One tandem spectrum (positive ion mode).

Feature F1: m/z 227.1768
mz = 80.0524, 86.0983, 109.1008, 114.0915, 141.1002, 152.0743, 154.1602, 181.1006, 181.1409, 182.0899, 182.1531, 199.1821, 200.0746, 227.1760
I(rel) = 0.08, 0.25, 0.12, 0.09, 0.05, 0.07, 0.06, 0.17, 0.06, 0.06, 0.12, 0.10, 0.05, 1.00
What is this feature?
Ion formula probably C12H23N2O2+. Observed at 171 s.

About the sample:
Source given for the study: Escherichia coli
Instrument: maXis 4G
Material: culture supernatant
Medium: tryptic soy broth
Extract: solid-phase extraction, methanol eluate
Study: AMG Bloom Attack
Accession: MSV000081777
